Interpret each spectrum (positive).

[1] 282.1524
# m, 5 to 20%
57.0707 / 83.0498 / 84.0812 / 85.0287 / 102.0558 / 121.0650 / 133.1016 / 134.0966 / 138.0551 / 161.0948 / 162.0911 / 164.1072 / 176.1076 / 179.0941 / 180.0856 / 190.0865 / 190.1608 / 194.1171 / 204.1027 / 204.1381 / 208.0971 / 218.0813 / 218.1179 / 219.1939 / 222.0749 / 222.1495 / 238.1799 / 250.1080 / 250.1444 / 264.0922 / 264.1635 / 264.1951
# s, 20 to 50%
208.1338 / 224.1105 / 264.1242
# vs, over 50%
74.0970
Ion C15H24NO2S+, likely [M+H]+ of C15H23NO2S; structure open. This scan alone may not settle the call. Estimated probability 0.79. Eluted at 2.1 min.
Peak assignments: m/z 57.0707 C4H9+ | m/z 74.0970 C4H12N+ | m/z 83.0498 C5H7O+ loss of C10H17NOS | m/z 84.0812 C5H10N+ loss of C10H14O2S | m/z 85.0287 C4H5O2+ loss of C11H19NS | m/z 102.0558 C4H8NO2+ loss of C11H16S | m/z 121.0650 C8H9O+ loss of C7H15NOS | m/z 133.1016 C10H13+ loss of C5H11NO2S | m/z 134.0966 C9H12N+ loss of C6H12O2S | m/z 138.0551 C7H8NO2+ loss of C8H16S | m/z 162.0911 C10H12NO+ loss of C5H12OS | m/z 164.1072 C10H14NO+ loss of C5H10OS | m/z 176.1076 C11H14NO+ loss of C4H10OS | m/z 190.0865 C11H12NO2+ loss of C4H12S | m/z 194.1171 C11H16NO2+ loss of C4H8S | m/z 204.1027 C12H14NO2+ loss of C3H10S | m/z 204.1381 C13H18NO+ loss of C2H6OS | m/z 208.1338 C12H18NO2+ loss of C3H6S | m/z 218.1179 C13H16NO2+ loss of C2H8S | m/z 222.1495 C13H20NO2+ loss of C2H4S | m/z 224.1105 C12H18NOS+ loss of C3H6O | m/z 238.1799 C14H24NO2+ loss of CS

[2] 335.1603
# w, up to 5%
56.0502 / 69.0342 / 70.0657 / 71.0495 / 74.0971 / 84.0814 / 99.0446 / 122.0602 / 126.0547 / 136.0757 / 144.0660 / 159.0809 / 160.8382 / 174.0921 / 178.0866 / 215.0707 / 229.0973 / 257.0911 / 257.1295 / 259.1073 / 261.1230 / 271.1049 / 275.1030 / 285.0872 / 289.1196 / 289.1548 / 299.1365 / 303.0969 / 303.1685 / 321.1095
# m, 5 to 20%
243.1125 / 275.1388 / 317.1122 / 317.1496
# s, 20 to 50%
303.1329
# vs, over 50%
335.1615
Ion C17H23N2O5+, likely [M+H]+ of C17H22N2O5; structure open. Estimated probability 0.81. Eluted at 2.1 min.
Peak assignments: m/z 56.0502 C3H6N+ | m/z 69.0342 C4H5O+ | m/z 70.0657 C4H8N+ | m/z 71.0495 C4H7O+ | m/z 74.0971 C4H12N+ | m/z 84.0814 C5H10N+ | m/z 99.0446 C5H7O2+ | m/z 122.0602 C7H8NO+ | m/z 126.0547 C6H8NO2+ | m/z 136.0757 C8H10NO+ loss of C9H13NO4 | m/z 144.0660 C6H10NO3+ loss of C11H13NO2 | m/z 159.0809 C11H11O+ loss of C6H12N2O4 | m/z 174.0921 C11H12NO+ loss of C6H11NO4 | m/z 178.0866 C10H12NO2+ loss of C7H11NO3 | m/z 215.0707 C13H11O3+ loss of C4H12N2O2 | m/z 229.0973 C13H13N2O2+ loss of C4H10O3 | m/z 243.1125 C14H15N2O2+ loss of C3H8O3 | m/z 257.1295 C15H17N2O2+ loss of C2H6O3 | m/z 259.1073 C14H15N2O3+ loss of C3H8O2 | m/z 261.1230 C14H17N2O3+ loss of C3H6O2 | m/z 275.1030 C14H15N2O4+ loss of C3H8O | m/z 275.1388 C15H19N2O3+ loss of C2H4O2 | m/z 289.1196 C15H17N2O4+ loss of C2H6O | m/z 289.1548 C16H21N2O3+ loss of CH2O2 | m/z 317.1496 C17H21N2O4+ loss of H2O | m/z 335.1615 C17H23N2O5+ precursor

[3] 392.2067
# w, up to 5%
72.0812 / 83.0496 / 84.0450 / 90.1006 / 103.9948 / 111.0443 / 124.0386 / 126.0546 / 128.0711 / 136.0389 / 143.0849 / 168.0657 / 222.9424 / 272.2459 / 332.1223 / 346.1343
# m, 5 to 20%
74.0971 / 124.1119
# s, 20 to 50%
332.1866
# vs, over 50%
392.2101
Precursor loses C2H4O2 to 332.1866. Small ions: 168.0657 C8H10NO3+, 128.0711 C6H10NO2+, 124.1119 C8H14N+, 111.0443 C6H7O2+, 84.0450 C4H6NO+, 83.0496 C5H7O+, 72.0812 C4H10N+. Possible markers: 84.0450 (glutamate or glutamine fragment). Eluted at 2.1 min.

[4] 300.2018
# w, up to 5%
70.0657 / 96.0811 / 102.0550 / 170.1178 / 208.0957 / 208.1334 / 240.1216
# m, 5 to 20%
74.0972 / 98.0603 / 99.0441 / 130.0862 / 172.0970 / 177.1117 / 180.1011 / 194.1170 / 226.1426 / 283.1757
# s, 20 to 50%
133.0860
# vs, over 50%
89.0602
[M+NH4]+ of C12H26O7; best candidate, uncertain: Hexaethylene glycol, OCCOCCOCCOCCOCCOCCO. Estimated probability 0.56. Eluted at 2.1 min.
Chance of each structure for C12H26O7 [M+NH4]+: Hexaethylene glycol, OCCOCCOCCOCCOCCOCCO 56% | not listed 44%
Peak assignments: m/z 89.0602 C4H9O2+ | m/z 99.0441 C5H7O2+ | m/z 133.0860 C6H13O3+ loss of C6H17NO4 | m/z 283.1757 C12H27O7+ loss of NH3

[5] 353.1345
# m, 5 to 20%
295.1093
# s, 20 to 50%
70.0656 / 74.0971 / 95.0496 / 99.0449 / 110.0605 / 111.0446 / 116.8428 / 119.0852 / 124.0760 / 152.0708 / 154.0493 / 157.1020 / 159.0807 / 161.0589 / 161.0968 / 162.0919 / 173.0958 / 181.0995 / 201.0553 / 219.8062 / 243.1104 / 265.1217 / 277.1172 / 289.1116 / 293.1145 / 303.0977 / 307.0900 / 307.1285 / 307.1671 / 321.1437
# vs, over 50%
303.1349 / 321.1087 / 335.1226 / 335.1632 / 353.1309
Tentative composition C16H21N2O7+. Estimated probability 0.79. Eluted at 2.1 min.
Peak assignments: m/z 70.0656 C4H8N+ | m/z 74.0971 C4H12N+ | m/z 95.0496 C6H7O+ | m/z 99.0449 C5H7O2+ | m/z 110.0605 C6H8NO+ | m/z 111.0446 C6H7O2+ | m/z 119.0852 C9H11+ | m/z 124.0760 C7H10NO+ | m/z 152.0708 C8H10NO2+ | m/z 154.0493 C7H8NO3+ loss of C9H13NO4 | m/z 157.1020 C12H13+ loss of C4H8N2O7 | m/z 159.0807 C11H11O+ loss of C5H10N2O6 | m/z 161.0968 C11H13O+ loss of C5H8N2O6 | m/z 162.0919 C10H12NO+ loss of C6H9NO6 | m/z 173.0958 C12H13O+ loss of C4H8N2O6 | m/z 201.0553 C12H9O3+ loss of C4H12N2O4 | m/z 243.1104 C11H17NO5+• | m/z 293.1145 C14H17N2O5+ loss of C2H4O2 | m/z 303.0977 C15H15N2O5+ loss of CH6O2 | m/z 307.1285 C15H19N2O5+ loss of CH2O2 | m/z 321.1087 C15H17N2O6+ loss of CH4O | m/z 353.1309 C16H21N2O7+ precursor

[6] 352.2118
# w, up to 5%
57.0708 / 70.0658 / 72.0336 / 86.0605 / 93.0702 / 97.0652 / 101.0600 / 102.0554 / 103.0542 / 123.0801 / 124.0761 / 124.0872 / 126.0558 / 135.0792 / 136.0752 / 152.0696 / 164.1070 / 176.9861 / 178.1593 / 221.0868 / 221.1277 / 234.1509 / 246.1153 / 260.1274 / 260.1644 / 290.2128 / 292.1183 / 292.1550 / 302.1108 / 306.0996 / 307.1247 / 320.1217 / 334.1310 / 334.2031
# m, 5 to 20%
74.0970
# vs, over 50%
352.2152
Small ions: 164.1070 C10H14NO+, 124.0872 C6H10N3+, 124.0761 C7H10NO+, 103.0542 C8H7+, 102.0554 C4H8NO2+, 101.0600 C5H9O2+, 97.0652 C6H9O+, 93.0702 C7H9+, 86.0605 C4H8NO+, 74.0970 C4H12N+. Eluted at 2.1 min.

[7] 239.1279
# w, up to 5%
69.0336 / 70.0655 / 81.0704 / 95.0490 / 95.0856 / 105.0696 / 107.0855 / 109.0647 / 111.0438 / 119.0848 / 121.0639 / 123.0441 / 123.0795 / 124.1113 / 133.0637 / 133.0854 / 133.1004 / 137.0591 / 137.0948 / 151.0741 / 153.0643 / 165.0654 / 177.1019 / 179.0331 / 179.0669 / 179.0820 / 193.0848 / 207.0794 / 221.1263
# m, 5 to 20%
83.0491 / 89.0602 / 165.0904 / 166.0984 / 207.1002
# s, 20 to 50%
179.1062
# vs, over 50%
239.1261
Precursor loses C2H4O2 to 179.1062. Small ions: 123.0441 C7H7O2+, 111.0438 C6H7O2+, 109.0647 C7H9O+, 107.0855 C8H11+, 105.0696 C8H9+, 95.0856 C7H11+, 95.0490 C6H7O+, 89.0602 C4H9O2+, 83.0491 C5H7O+, 81.0704 C6H9+, 70.0655 C4H8N+, 69.0336 C4H5O+. Possible markers: 89.0602 (polyethylene glycol unit). Eluted at 2.1 min.

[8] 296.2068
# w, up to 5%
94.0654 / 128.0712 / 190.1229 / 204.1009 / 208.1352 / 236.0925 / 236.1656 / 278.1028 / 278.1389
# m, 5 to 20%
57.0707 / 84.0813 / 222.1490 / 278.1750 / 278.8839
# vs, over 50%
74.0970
Small ions: 84.0813 C5H10N+, 74.0970 C4H12N+. Ranked ion formulas (unconfirmed): C13H30NO6+, score 0.49. Eluted at 2.1 min.

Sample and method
Source given for the study: environmental samples
Instrument: Q Exactive HF
Preparation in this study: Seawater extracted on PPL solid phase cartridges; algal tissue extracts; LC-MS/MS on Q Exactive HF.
Setting: kelp forest site 1
Water position: Mid_water
Material: seawater dissolved organic matter
Extract: PPL solid phase extraction
Title: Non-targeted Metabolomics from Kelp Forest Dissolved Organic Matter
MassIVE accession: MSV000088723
